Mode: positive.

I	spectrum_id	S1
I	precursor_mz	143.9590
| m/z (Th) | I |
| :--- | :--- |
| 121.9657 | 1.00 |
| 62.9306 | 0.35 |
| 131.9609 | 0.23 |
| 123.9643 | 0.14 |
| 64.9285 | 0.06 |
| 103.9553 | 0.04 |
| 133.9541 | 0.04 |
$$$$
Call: Reads as inorganic or metal-containing ion. Observed at 12.2 min.

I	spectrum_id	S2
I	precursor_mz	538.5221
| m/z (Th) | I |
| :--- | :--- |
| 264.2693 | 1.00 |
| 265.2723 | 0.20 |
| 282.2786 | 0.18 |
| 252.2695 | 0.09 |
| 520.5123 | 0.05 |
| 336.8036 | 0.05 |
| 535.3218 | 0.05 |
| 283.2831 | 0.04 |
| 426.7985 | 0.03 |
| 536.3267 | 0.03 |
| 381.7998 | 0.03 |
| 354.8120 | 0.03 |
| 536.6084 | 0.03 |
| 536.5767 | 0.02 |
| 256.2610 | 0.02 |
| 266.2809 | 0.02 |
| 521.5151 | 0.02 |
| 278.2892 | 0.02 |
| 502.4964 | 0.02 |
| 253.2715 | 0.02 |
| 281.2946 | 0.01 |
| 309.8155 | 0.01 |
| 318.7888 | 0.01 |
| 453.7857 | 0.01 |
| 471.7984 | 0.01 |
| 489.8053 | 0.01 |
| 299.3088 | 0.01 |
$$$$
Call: Likely formula C34H67NO3 ([M+H]+, ion C34H68NO3+). A better scan would help confirm this. Observed at 11.3 min.
Assigned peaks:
- 252.2695: C17H34N+
- 264.2693: C18H34N+
- 282.2786: C18H36NO+

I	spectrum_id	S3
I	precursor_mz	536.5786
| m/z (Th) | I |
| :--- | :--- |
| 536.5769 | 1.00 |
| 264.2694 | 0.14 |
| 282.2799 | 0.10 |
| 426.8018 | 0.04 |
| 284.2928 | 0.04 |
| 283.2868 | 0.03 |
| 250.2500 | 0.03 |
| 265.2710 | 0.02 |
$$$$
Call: Ion formula probably C36H74NO+. A better scan would help confirm this. Observed at 11.7 min.
Candidates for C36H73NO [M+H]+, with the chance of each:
- N-octadecyloctadecanamide, CCCCCCCCCCCCCCCCCCNC(=O)CCCCCCCCCCCCCCCCC, p=0.16
- N-(2-ethylhexadecyl)octadecanamide, CCCCCCCCCCCCCCCCCC(=O)NCC(CC)CCCCCCCCCCCCCC, p=0.04
- none of these, p=0.80
Assigned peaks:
- 264.2694: C18H34N+
- 282.2799: C18H36NO+
- 284.2928: C18H38NO+
- 536.5769: C36H74NO+ (precursor)

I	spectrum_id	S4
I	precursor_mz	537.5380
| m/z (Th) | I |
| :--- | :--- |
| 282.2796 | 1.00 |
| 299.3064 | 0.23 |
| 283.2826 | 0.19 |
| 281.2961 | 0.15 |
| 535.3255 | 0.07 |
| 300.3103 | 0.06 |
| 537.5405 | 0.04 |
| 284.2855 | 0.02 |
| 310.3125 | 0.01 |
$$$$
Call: Tentatively N-[2-(hexadecanoylamino)ethyl]hexadecanamide, CCCCCCCCCCCCCCCC(=O)NCCNC(=O)CCCCCCCCCCCCCCC or a related isomer (C34H68N2O2, [M+H]+). Observed at 12.0 min.
Candidates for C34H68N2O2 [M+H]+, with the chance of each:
- N-[2-(hexadecanoylamino)ethyl]hexadecanamide, CCCCCCCCCCCCCCCC(=O)NCCNC(=O)CCCCCCCCCCCCCCC, p=0.68
- none of these, p=0.32
Assigned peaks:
- 281.2961: C18H37N2+
- 282.2796: C18H36NO+
- 299.3064: C18H39N2O+

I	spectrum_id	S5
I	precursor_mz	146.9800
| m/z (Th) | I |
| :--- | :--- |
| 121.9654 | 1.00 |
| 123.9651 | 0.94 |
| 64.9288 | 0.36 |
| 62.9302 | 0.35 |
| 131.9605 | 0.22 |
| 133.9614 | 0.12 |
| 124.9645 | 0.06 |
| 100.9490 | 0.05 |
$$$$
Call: Reads as inorganic or metal-containing ion. Observed at 12.5 min.

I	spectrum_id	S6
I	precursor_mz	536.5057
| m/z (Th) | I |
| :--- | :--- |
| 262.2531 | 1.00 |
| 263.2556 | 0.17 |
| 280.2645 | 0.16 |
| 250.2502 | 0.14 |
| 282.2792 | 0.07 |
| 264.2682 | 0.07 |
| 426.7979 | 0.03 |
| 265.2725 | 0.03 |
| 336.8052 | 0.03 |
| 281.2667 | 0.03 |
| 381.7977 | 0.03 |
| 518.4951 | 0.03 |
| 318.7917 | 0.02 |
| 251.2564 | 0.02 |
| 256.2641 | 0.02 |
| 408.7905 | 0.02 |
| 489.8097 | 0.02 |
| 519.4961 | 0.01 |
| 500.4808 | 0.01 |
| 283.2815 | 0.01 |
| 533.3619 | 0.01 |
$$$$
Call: Tentatively the lipid Cer 34:2;O2 (C34H65NO3, [M+H]+). Observed at 10.9 min.
Assigned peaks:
- 250.2502: C17H32N+
- 262.2531: C18H32N+
- 264.2682: C18H34N+
- 280.2645: C18H34NO+
- 282.2792: C18H36NO+

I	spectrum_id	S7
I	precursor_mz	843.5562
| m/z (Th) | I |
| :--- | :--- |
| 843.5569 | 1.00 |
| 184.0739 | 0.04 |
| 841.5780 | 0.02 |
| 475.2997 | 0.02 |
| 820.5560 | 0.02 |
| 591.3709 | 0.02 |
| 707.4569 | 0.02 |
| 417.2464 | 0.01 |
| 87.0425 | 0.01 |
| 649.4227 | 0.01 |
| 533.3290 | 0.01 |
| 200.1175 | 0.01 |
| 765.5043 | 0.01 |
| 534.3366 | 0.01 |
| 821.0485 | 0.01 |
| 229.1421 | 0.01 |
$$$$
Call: Mass differences fit C6H6 to 765.5043. Small ions: 87.0425 C4H7O2+. Formula: undetermined. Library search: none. Observed at 10.8 min.

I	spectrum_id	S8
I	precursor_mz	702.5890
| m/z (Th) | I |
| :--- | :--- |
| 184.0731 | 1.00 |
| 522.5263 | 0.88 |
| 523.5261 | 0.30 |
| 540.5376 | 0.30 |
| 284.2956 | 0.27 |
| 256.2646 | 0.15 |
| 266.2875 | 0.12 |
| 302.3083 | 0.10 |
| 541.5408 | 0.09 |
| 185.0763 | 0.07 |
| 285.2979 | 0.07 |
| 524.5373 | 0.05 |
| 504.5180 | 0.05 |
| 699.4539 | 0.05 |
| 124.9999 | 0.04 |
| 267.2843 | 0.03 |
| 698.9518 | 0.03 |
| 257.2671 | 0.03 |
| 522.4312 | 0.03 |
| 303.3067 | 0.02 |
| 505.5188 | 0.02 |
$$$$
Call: Mass differences fit C6H10O5 to 540.5376, C6H12O6 to 522.5263. Formula: undetermined. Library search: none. Observed at 10.7 min.

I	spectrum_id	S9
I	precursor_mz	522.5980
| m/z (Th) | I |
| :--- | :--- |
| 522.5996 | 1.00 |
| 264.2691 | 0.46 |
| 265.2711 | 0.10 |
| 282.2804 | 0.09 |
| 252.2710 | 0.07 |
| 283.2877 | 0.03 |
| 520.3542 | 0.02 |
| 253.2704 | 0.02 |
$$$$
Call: Ion formula probably C36H76N+. A better scan would help confirm this. Observed at 11.3 min.

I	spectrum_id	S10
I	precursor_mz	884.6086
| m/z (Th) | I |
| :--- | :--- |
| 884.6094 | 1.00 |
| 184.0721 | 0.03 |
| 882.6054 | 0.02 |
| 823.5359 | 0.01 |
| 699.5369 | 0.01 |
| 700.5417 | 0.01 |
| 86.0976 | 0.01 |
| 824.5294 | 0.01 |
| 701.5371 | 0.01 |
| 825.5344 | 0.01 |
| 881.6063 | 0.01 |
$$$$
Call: Mass differences fit C3H9N to 825.5344. Small ions: 86.0976 C5H12N+. Formula: undetermined. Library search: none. Observed at 10.1 min.

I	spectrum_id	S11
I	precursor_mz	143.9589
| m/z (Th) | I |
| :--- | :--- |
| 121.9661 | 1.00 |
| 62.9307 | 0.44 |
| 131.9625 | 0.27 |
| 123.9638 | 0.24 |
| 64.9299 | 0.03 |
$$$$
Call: Reads as inorganic or metal-containing ion. Observed at 11.9 min.

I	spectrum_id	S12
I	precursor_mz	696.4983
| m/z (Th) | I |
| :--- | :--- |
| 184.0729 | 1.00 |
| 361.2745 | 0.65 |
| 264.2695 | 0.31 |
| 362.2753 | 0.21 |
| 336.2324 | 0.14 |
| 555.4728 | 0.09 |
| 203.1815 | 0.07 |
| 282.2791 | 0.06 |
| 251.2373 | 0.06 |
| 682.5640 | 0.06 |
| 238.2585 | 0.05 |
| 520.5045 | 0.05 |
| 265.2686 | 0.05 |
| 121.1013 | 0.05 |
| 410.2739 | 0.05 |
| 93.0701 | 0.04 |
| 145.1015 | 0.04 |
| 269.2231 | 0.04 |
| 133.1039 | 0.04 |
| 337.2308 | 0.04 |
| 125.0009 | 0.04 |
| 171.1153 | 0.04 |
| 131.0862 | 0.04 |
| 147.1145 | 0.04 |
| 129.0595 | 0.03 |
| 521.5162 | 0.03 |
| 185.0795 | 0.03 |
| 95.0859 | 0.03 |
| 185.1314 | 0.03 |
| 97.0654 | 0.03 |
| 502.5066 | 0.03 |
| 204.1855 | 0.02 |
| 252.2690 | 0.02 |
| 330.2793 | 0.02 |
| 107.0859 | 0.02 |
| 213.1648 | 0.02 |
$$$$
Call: Ion formula probably C39H71NO7P+. Observed at 10.4 min.
Assigned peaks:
- 93.0701: C7H9+
- 121.1013: C9H13+
- 145.1015: C11H13+
- 184.0729: C5H15NO4P+
- 251.2373: C17H31O+
- 264.2695: C18H34N+
- 282.2791: C18H36NO+
- 336.2324: C23H30NO+
- 361.2745: C23H37O3+
- 520.5045: C34H66NO2+ loss of C5H5O5P
- 555.4728: C37H63O3+ loss of C2H8NO4P

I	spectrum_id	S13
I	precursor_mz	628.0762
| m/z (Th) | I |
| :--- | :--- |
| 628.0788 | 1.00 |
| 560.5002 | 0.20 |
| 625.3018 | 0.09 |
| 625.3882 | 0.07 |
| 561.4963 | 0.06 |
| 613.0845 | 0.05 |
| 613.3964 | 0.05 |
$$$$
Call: Reads as inorganic or metal-containing ion. Observed at 11.3 min.

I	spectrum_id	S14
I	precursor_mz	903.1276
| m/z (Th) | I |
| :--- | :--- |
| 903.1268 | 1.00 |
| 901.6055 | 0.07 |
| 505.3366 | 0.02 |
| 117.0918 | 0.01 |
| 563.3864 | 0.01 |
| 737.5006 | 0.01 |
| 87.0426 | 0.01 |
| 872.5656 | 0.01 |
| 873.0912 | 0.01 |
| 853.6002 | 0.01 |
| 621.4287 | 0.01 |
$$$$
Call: Small ions: 117.0918 C6H13O2+, 87.0426 C4H7O2+. Formula: undetermined. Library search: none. Observed at 11.0 min.

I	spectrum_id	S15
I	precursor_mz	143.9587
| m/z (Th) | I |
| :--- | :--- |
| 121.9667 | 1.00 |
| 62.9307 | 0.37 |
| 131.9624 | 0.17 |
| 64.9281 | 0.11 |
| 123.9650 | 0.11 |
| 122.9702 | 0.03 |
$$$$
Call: Reads as inorganic or metal-containing ion. Observed at 12.3 min.

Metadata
Source given for the study: food metagenome
Acquired on: maXis
Study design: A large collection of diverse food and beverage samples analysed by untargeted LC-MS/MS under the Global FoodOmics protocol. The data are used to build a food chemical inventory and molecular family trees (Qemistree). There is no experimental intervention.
Preparation in this study: Food samples extracted following Global FoodOmics protocol; analysed by untargeted LC-MS/MS on a maXis qTOF instrument; injection volume and dilution vary.
Material: spleen 6
Method: dilution 5x
Title: GFOP - subsets - Qemistree
